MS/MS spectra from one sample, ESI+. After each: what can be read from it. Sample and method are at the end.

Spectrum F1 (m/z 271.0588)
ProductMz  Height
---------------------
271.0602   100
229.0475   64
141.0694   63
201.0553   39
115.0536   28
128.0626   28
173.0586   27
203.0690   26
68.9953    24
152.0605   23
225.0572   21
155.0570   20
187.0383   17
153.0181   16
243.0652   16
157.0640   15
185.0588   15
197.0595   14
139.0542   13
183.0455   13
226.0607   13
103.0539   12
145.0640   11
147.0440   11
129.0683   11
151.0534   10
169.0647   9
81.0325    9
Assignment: Composition C15H11O5+; not identified further. RT 6.7 min.

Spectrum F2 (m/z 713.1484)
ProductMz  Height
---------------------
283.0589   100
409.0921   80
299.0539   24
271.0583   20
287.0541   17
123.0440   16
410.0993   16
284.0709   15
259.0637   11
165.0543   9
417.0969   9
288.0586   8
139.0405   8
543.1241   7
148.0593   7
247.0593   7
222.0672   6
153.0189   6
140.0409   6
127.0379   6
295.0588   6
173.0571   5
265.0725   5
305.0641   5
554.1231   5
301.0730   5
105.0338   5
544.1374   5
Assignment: Likely formula C37H28O15 ([M+H]+, ion C37H29O15+). Confidence 0.85. RT 6.7 min.
Peak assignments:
m/z 417.0969 C24H17O7+
m/z 410.0993 C22H18O8+•
m/z 409.0921 C22H17O8+
m/z 305.0641 C15H13O7+
m/z 299.0539 C16H11O6+
m/z 295.0588 C17H11O5+
m/z 287.0541 C15H11O6+
m/z 283.0589 C16H11O5+
m/z 247.0593 C13H11O5+
m/z 165.0543 C9H9O3+
m/z 153.0189 C7H5O4+
m/z 127.0379 C6H7O3+
m/z 123.0440 C7H7O2+
m/z 105.0338 C7H5O+

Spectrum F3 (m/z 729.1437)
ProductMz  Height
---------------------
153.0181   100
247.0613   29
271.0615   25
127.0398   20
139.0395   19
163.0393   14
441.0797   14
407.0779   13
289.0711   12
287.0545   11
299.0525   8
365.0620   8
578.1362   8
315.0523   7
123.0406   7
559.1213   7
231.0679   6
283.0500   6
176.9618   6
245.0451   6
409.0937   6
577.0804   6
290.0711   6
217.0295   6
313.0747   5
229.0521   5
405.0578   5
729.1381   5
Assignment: Likely formula C37H28O16 ([M+H]+, ion C37H29O16+). Confidence 0.76. RT 6.8 min.
Peak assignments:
m/z 729.1381 precursor
m/z 577.0804 C25H21O16+
m/z 559.1213 C30H23O11+
m/z 441.0797 C22H17O10+
m/z 289.0711 C15H13O6+
m/z 287.0545 C15H11O6+
m/z 245.0451 C13H9O5+
m/z 163.0393 C9H7O3+
m/z 153.0181 C7H5O4+
m/z 139.0395 C7H7O3+
m/z 127.0398 C6H7O3+

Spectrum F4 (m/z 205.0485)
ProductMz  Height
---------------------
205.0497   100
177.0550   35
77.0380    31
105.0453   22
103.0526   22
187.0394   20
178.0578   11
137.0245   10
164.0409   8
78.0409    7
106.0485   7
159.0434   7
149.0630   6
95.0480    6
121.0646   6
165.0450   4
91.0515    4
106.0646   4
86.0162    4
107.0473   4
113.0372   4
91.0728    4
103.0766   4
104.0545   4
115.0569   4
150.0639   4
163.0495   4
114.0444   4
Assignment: Composition C11H9O4+; not identified further. RT 6.9 min.

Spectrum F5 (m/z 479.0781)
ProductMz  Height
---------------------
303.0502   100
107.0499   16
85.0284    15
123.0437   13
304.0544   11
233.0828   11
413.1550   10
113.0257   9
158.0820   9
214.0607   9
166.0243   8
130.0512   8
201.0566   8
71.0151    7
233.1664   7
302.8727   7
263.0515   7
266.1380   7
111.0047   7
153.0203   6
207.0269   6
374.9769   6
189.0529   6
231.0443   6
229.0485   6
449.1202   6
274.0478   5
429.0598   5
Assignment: Likely Quercetin-3-O-glucuronide, O=C(O)C1OC(Oc2c(-c3ccc(O)c(O)c3)oc3cc(O)cc(O)c3c2=O)C(O)C(O)C1O or a close isomer (C21H18O13, [M+H]+). This scan alone may not settle the call. Confidence 0.80. RT 7.1 min.
Peak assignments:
m/z 303.0502 C15H11O7+
m/z 229.0485 C13H9O4+
m/z 123.0437 C7H7O2+
m/z 107.0499 C7H7O+
m/z 85.0284 C4H5O2+
Chance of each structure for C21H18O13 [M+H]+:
Quercetin-3-O-glucuronide, O=C(O)C1OC(Oc2c(-c3ccc(O)c(O)c3)oc3cc(O)cc(O)c3c2=O)C(O)C(O)C1O, p=0.21
not listed, p=0.79

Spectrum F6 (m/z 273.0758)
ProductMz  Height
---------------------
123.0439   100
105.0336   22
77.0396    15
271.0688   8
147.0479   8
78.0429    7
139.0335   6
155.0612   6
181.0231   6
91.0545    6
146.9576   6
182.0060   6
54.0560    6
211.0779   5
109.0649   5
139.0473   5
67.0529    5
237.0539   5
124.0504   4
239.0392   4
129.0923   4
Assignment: Likely formula C15H12O5 ([M+H]+, ion C15H13O5+). This scan alone may not settle the call. Confidence 0.84. RT 7.1 min.
Peak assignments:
m/z 237.0539 C15H9O3+
m/z 123.0439 C7H7O2+
m/z 109.0649 C7H9O+
m/z 105.0336 C7H5O+
m/z 91.0545 C7H7+

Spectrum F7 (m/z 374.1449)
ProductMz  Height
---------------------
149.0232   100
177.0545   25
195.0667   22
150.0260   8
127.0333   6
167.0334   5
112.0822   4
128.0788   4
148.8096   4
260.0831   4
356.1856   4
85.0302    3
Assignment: Formula: undetermined. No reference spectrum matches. RT 7.2 min.

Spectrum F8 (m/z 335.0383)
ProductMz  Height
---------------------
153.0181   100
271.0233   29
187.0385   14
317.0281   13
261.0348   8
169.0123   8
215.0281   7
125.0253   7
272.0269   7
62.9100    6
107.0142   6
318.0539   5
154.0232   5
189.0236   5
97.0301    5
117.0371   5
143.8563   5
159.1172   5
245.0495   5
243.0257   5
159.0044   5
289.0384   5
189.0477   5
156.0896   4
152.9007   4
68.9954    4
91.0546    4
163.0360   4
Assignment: Composition C15H11O9+; not identified further. This scan alone may not settle the call. Confidence 0.93. RT 7.2 min.
Peak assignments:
m/z 317.0281 C15H9O8+
m/z 187.0385 C11H7O3+
m/z 169.0123 C7H5O5+
m/z 153.0181 C7H5O4+
m/z 91.0546 C7H7+

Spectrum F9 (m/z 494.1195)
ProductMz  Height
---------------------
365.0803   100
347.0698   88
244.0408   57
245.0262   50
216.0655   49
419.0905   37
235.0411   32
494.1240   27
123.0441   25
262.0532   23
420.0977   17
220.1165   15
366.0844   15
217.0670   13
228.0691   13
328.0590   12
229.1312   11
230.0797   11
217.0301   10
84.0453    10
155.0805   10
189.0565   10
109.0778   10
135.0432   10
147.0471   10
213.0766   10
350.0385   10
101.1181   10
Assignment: Tentative composition C21H24N3O9S+. Confidence 0.55. RT 7.2 min.
Peak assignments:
m/z 494.1240 precursor
m/z 420.0977 C19H20N2O7S+•
m/z 419.0905 C19H19N2O7S+
m/z 365.0803 C16H17N2O6S+
m/z 347.0698 C16H15N2O5S+
m/z 262.0532 C13H12NO3S+
m/z 245.0262 C13H9O3S+
m/z 244.0408 C4H10N3O9+
m/z 230.0797 C5H16N3O5S+
m/z 228.0691 C10H14NO3S+
m/z 217.0301 C3H9N2O9+
m/z 155.0805 C7H11N2O2+
m/z 147.0471 C6H11O2S+
m/z 135.0432 C8H7O2+
m/z 123.0441 C7H7O2+
Chance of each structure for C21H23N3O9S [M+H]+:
CC1=C(SCC(NC(=O)CCC(N)C(=O)O)C(=O)NCC(=O)O)C(=O)c2c(O)cccc2C1=O, p=0.12
not listed, p=0.88

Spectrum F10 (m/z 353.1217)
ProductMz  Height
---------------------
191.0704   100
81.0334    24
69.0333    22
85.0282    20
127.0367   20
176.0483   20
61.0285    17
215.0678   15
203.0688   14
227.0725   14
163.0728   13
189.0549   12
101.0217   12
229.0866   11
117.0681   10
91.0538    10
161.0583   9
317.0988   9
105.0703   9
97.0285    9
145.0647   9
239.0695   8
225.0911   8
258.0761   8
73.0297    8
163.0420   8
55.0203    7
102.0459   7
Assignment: Likely formula C17H20O8 ([M+H]+, ion C17H21O8+). Confidence 0.78. RT 7.3 min.
Peak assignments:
m/z 239.0695 C15H11O3+
m/z 229.0866 C14H13O3+
m/z 225.0911 C15H13O2+
m/z 191.0704 C11H11O3+
m/z 189.0549 C11H9O3+
m/z 145.0647 C10H9O+
m/z 105.0703 C8H9+
m/z 97.0285 C5H5O2+
m/z 91.0538 C7H7+
m/z 85.0282 C4H5O2+
m/z 81.0334 C5H5O+
m/z 69.0333 C4H5O+
m/z 61.0285 C2H5O2+

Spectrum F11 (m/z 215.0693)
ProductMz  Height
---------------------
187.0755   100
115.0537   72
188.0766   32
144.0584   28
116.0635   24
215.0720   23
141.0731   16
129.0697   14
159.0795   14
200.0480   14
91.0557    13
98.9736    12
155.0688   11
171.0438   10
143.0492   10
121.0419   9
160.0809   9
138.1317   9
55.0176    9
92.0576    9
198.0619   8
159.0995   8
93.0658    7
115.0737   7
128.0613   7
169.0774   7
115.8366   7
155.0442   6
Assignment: Composition C13H11O3+; not identified further. This scan alone may not settle the call. Confidence 0.97. RT 7.3 min.
Peak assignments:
m/z 215.0720 precursor
m/z 187.0755 C12H11O2+
m/z 171.0438 C11H7O2+
m/z 159.0795 C11H11O+
m/z 143.0492 C10H7O+
m/z 129.0697 C10H9+
m/z 115.0537 C9H7+
m/z 55.0176 C3H3O+
Chance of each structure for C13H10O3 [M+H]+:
4,5'-Dimethylangelicin, Cc1cc2c(ccc3c(C)cc(=O)oc32)o1, p=0.08
anhydrobarakol, Cc1cc2cc(=O)cc3oc(C)cc(o1)c23, p=0.05
not listed, p=0.87

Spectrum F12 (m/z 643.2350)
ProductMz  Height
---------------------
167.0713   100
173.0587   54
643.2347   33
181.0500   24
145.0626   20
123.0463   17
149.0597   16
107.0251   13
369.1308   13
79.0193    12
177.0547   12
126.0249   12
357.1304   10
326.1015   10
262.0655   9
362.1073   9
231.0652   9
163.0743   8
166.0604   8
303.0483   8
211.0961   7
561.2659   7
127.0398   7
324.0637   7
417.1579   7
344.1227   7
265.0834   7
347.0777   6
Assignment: Tentative composition C33H39O13+. This scan alone may not settle the call. RT 7.4 min.

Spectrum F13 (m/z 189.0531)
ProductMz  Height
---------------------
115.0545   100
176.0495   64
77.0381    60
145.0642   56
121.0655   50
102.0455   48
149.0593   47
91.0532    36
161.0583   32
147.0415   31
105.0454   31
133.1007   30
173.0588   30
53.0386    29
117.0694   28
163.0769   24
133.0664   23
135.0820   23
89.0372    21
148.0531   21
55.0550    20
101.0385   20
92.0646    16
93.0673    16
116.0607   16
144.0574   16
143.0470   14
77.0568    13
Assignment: Composition C11H9O3+; not identified further. This scan alone may not settle the call. RT 7.4 min.

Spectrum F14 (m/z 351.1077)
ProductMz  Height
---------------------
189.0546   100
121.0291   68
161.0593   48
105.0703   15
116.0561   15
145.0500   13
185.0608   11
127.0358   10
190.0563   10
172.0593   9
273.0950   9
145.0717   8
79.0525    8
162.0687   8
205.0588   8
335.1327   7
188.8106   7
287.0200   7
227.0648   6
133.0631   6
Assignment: Tentative composition C17H19O8+. This scan alone may not settle the call. Confidence 0.79. RT 7.5 min.
Peak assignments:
m/z 189.0546 C11H9O3+
m/z 161.0593 C10H9O2+
m/z 145.0500 C6H9O4+
m/z 121.0291 C7H5O2+
m/z 105.0703 C8H9+

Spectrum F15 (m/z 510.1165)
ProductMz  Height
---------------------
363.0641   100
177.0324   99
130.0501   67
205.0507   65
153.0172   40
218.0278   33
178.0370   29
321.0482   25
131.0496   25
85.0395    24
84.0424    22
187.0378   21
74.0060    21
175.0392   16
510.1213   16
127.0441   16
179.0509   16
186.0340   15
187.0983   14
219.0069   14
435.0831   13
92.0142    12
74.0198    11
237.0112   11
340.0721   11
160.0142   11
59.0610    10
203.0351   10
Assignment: Low-mass fragments fit 130.0501 C5H8NO3+, 85.0395 C3H5N2O+, 59.0610 C2H7N2+. Formula: undetermined. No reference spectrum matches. RT 7.5 min.

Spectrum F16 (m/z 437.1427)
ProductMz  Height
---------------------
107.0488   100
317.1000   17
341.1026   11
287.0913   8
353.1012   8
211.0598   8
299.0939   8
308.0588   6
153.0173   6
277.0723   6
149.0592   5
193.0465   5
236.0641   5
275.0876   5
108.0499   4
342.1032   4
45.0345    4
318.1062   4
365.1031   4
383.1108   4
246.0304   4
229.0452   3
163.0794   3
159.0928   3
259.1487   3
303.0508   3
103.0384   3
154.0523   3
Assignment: Tentatively Nothofagin, O=C(CCc1ccc(O)cc1)c1c(O)cc(O)c(C2OC(CO)C(O)C(O)C2O)c1O or a related isomer (C21H24O10, [M+H]+). Confidence 0.69. RT 7.5 min.
Peak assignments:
m/z 353.1012 C20H17O6+
m/z 341.1026 C19H17O6+
m/z 287.0913 C16H15O5+
m/z 211.0598 C10H11O5+
m/z 153.0173 C7H5O4+
m/z 149.0592 C9H9O2+
m/z 107.0488 C7H7O+
Chance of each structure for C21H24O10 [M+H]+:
Nothofagin, O=C(CCc1ccc(O)cc1)c1c(O)cc(O)c(C2OC(CO)C(O)C(O)C2O)c1O, p=0.44
Phloridzin, O=C(CCc1ccc(O)cc1)c1c(O)cc(O)cc1OC1OC(CO)C(O)C(O)C1O, p=0.03
not listed, p=0.53

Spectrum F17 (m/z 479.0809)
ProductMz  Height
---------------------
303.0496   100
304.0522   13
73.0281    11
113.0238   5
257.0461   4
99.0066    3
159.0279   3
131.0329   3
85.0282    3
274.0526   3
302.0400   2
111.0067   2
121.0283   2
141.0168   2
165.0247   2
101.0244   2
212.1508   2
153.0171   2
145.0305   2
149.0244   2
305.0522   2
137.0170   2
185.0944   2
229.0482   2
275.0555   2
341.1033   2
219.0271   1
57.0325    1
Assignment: Likely Quercetin-3-O-glucuronide, O=C(O)C1OC(Oc2c(-c3ccc(O)c(O)c3)oc3cc(O)cc(O)c3c2=O)C(O)C(O)C1O or a close isomer (C21H18O13, [M+H]+). Confidence 0.82. RT 7.6 min.
Peak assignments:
m/z 303.0496 C15H11O7+
m/z 113.0238 C5H5O3+
m/z 73.0281 C3H5O2+
Chance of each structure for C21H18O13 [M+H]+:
Quercetin-3-O-glucuronide, O=C(O)C1OC(Oc2c(-c3ccc(O)c(O)c3)oc3cc(O)cc(O)c3c2=O)C(O)C(O)C1O, p=0.82
not listed, p=0.18

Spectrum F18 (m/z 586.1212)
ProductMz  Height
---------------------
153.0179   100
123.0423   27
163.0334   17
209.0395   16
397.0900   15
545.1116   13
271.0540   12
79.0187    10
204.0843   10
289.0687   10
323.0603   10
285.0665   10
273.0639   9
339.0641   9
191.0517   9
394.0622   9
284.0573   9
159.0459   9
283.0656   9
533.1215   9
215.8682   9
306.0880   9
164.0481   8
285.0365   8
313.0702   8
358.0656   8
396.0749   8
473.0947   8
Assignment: Tentative composition C24H28NO14S+. This scan alone may not settle the call. Confidence 0.78. RT 7.7 min.
Peak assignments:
m/z 397.0900 C21H17O8+
m/z 396.0749 C17H18NO8S+
m/z 394.0622 C13H16NO13+
m/z 323.0603 C11H15O11+
m/z 313.0702 C17H13O6+
m/z 289.0687 C19H13OS+
m/z 284.0573 C12H14NO5S+
m/z 283.0656 C9H15O10+
m/z 273.0639 C8H17O8S+
m/z 204.0843 C12H14NS+
m/z 191.0517 C11H11OS+
m/z 153.0179 C7H5O4+
m/z 79.0187 C5H3O+

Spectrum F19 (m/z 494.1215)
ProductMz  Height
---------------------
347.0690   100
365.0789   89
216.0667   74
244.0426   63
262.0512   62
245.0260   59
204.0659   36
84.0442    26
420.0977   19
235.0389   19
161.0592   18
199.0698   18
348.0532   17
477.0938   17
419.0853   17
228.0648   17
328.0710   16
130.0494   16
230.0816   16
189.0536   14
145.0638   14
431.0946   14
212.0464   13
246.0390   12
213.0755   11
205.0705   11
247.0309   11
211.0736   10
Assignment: Tentative composition C21H24N3O9S+. Confidence 0.55. RT 7.8 min.
Peak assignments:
m/z 477.0938 C21H21N2O9S+
m/z 431.0946 C19H17N3O9+•
m/z 420.0977 C19H20N2O7S+•
m/z 365.0789 C16H17N2O6S+
m/z 348.0532 C16H14NO6S+
m/z 347.0690 C16H15N2O5S+
m/z 328.0710 C19H10N3O3+
m/z 245.0260 C13H9O3S+
m/z 244.0426 C13H10NO2S+
m/z 230.0816 C13H12NO3+
m/z 213.0755 C10H13O5+
m/z 204.0659 C11H10NO3+
m/z 189.0536 C11H9O3+
m/z 161.0592 C10H9O2+
m/z 145.0638 C10H9O+
m/z 130.0494 C5H8NO3+
m/z 84.0442 C4H6NO+
Chance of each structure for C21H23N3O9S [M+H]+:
CC1=C(SCC(NC(=O)CCC(N)C(=O)O)C(=O)NCC(=O)O)C(=O)c2c(O)cccc2C1=O, p=0.12
not listed, p=0.88

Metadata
MS platform: Bruker Daltonics maXis series
Sample metadata: run type: pooled QC; method: concentrated injection, positive mode
Dataset: MetaboLights MTBLS1783 - GNPS Metabolomics Analysis Reveals Tissue-Specific Metabolite Compositions in Leaf Blade and Traps of Carnivorous Nepenthes Plants.
